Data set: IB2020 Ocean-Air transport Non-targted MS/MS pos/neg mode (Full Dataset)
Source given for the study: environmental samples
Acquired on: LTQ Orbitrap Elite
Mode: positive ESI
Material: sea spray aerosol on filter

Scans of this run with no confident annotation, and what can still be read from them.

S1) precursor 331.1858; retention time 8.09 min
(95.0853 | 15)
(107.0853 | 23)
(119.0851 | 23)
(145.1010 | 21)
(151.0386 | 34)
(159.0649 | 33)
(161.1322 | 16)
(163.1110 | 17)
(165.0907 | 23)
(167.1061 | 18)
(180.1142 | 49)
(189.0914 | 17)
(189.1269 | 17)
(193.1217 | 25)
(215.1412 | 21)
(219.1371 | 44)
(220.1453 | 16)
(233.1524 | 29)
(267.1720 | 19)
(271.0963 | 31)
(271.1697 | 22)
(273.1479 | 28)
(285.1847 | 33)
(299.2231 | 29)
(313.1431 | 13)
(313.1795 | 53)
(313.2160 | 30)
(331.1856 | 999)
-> Tentative composition C18H28NaO4+. This scan alone may not settle the call.
Peak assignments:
  95.0853 C7H11+
  107.0853 C8H11+
  119.0851 C9H11+
  145.1010 C11H13+
  151.0386 C8H7O3+
  159.0649 C7H11O4+
  161.1322 C12H17+
  163.1110 C11H15O+
  165.0907 C10H13O2+
  167.1061 C10H15O2+
  180.1142 C11H16O2+•
  189.0914 C12H13O2+
  189.1269 C13H17O+
  193.1217 C12H17O2+
  219.1371 C14H19O2+
  220.1453 C14H20O2+•
  233.1524 C15H21O2+ (loss of C3H7NaO2)
  267.1720 C17H24NaO+ (loss of CH2O2 + H2O)
  271.1697 C18H23O2+ (loss of H5NaO2)
  331.1856 precursor

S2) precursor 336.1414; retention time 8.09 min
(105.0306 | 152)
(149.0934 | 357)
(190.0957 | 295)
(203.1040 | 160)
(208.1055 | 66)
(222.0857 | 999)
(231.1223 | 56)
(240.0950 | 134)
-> Tentative formulas, best first: C15H23NNaO6+ (score 0.13, explains 73%).

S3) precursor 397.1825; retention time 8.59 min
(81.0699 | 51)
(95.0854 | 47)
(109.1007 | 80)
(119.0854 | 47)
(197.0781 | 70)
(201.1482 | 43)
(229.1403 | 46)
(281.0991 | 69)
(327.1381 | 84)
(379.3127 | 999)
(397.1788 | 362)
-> Tentative composition C18H30NaO8+.

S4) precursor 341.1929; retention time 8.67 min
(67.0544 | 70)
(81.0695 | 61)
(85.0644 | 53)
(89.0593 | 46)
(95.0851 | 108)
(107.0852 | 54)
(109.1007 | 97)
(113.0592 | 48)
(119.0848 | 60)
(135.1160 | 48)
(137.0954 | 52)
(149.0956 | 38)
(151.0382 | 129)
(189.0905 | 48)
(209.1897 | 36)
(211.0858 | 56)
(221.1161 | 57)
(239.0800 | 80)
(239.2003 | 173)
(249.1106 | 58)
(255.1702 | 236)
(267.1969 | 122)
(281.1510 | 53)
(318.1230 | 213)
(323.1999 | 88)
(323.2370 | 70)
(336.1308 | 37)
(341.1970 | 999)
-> Low-mass fragments fit 149.0956 C10H13O+, 135.1160 C10H15+, 119.0848 C9H11+, 113.0592 C6H9O2+, 109.1007 C8H13+, 107.0852 C8H11+, 95.0851 C7H11+, 89.0593 C4H9O2+, 85.0644 C5H9O+, 81.0695 C6H9+, 67.0544 C5H7+.

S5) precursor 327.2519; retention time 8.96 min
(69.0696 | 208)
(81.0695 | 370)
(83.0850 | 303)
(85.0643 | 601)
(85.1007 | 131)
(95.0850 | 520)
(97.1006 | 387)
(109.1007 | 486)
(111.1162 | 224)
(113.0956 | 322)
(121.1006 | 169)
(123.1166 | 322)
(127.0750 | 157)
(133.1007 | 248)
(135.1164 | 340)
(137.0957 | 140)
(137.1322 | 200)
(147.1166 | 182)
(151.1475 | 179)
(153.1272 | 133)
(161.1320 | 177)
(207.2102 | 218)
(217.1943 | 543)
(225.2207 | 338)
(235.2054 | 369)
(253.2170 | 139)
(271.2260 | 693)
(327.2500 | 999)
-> The ion is C19H35O4+. This scan alone may not settle the call.
Peak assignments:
  69.0696 C5H9+
  81.0695 C6H9+
  83.0850 C6H11+
  85.0643 C5H9O+
  85.1007 C6H13+
  95.0850 C7H11+
  97.1006 C7H13+
  109.1007 C8H13+
  111.1162 C8H15+
  113.0956 C7H13O+
  121.1006 C9H13+
  123.1166 C9H15+
  127.0750 C7H11O2+
  133.1007 C10H13+
  135.1164 C10H15+
  137.0957 C9H13O+
  137.1322 C10H17+
  147.1166 C11H15+
  151.1475 C11H19+
  153.1272 C10H17O+
  161.1320 C12H17+
  207.2102 C15H27+
  217.1943 C16H25+
  225.2207 C15H29O+
  235.2054 C16H27O+ (loss of C3H8O3)
  271.2260 C16H31O3+ (loss of C3H4O)
  327.2500 precursor

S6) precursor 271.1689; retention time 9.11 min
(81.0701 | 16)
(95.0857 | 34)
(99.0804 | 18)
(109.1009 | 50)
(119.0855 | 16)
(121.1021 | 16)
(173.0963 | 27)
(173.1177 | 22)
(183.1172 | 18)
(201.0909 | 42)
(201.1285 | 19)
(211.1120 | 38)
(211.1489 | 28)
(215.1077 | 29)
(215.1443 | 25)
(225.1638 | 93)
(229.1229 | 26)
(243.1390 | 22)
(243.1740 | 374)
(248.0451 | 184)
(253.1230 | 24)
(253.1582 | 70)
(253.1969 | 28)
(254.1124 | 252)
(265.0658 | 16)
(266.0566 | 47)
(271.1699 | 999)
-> Tentative composition C18H23O2+. Possibly formed in the source.
Peak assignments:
  81.0701 C6H9+
  95.0857 C7H11+
  99.0804 C6H11O+
  109.1009 C8H13+
  119.0855 C9H11+
  173.0963 C12H13O+ (loss of C6H10O)
  183.1172 C14H15+ (loss of C4H8O2)
  201.0909 C13H13O2+ (loss of C5H10)
  211.1120 C15H15O+ (loss of C3H8O)
  225.1638 C17H21+ (loss of CH2O2)
  243.1740 C17H23O+ (loss of CO)
  253.1582 C18H21O+ (loss of H2O)
  271.1699 precursor

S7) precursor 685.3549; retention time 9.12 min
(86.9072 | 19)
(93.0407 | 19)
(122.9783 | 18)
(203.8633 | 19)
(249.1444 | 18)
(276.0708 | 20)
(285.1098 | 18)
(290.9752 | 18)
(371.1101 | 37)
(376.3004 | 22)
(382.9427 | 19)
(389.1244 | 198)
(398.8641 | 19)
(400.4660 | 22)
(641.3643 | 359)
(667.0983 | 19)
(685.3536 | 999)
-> Tentative composition C36H54NaO11+.
Peak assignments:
  249.1444 C13H22NaO3+
  285.1098 C15H18NaO4+
  641.3643 C35H54NaO9+ (loss of CO2)
  685.3536 precursor

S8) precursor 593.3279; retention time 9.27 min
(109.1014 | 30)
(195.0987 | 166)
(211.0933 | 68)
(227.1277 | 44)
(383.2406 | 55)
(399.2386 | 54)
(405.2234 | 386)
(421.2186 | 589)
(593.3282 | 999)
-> Tentative composition C30H50NaO10+.
Peak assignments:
  109.1014 C8H13+
  195.0987 C9H16NaO3+
  211.0933 C9H16NaO4+
  227.1277 C12H19O4+
  405.2234 C21H34NaO6+
  421.2186 C21H34NaO7+
  593.3282 precursor

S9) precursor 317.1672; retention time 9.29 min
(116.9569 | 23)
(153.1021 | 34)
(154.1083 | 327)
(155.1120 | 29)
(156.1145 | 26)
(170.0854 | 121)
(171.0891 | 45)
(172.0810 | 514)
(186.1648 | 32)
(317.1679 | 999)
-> Low-mass fragments fit 154.1083 C6H12N5+, 153.1021 C8H13N2O+.

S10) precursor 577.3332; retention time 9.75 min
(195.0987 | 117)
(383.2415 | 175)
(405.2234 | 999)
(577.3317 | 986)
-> Tentative composition C30H50NaO9+.
Peak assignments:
  195.0987 C9H16NaO3+
  383.2415 C21H35O6+
  405.2234 C21H34NaO6+
  577.3317 precursor

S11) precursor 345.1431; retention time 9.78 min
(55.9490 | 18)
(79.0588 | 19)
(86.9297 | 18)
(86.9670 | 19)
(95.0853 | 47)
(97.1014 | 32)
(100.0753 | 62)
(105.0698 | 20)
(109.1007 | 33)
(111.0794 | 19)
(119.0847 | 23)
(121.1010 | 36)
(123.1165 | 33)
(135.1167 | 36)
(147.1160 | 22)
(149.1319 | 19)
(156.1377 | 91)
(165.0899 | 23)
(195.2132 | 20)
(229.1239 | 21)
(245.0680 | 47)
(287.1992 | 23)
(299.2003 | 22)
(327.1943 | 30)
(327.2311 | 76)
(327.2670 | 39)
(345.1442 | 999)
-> Low-mass fragments fit 156.1377 C9H18NO+, 149.1319 C11H17+, 147.1160 C11H15+, 135.1167 C10H15+, 123.1165 C9H15+, 121.1010 C9H13+, 119.0847 C9H11+, 109.1007 C8H13+, 105.0698 C8H9+, 100.0753 C5H10NO+, 97.1014 C7H13+, 95.0853 C7H11+.

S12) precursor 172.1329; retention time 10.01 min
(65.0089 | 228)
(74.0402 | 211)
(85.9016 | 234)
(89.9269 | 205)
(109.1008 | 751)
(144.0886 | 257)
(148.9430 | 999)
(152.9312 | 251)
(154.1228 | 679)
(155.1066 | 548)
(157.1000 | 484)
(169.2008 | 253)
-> C9H18NO2+; most likely C9H17NO2 as [M+H]+. No structure assigned.

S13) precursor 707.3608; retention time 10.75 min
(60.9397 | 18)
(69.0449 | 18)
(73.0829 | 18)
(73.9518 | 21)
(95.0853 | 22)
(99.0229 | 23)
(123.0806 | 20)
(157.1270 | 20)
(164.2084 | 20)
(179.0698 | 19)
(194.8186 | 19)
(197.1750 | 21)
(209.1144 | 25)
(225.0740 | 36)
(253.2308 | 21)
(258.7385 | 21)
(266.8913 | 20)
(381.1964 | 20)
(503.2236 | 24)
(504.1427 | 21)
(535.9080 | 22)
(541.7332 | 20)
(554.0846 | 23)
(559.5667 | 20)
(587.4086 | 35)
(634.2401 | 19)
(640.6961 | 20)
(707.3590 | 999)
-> Tentative composition C35H56NaO13+.

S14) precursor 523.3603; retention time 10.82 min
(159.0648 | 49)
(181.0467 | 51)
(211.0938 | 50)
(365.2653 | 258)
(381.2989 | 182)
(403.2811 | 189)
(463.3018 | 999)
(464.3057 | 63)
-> Tentative formulas, best first: C28H52NaO7+ (score 0.15, explains 92%).

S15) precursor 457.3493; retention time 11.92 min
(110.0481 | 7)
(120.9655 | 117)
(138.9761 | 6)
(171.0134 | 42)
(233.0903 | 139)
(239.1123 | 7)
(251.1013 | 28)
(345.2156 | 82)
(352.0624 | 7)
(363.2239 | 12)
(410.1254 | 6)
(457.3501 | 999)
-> Tentative composition C24H50NaO6+. Another ion of the same compound would help confirm this.

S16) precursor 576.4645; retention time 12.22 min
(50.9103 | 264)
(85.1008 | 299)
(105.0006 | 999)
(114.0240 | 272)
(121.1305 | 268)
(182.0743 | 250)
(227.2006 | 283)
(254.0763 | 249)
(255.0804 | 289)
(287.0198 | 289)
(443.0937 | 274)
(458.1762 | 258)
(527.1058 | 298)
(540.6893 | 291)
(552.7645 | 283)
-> Tentative composition C32H66NO5S+.

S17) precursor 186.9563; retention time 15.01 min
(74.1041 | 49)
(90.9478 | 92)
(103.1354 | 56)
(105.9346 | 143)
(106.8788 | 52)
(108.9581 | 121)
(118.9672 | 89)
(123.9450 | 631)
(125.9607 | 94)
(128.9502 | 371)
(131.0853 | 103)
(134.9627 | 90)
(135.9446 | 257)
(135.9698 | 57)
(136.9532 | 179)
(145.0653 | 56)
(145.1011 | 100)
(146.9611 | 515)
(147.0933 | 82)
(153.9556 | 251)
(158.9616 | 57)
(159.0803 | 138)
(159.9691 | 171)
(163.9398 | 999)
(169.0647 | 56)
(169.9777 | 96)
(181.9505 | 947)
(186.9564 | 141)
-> Likely inorganic or metal-containing ion.
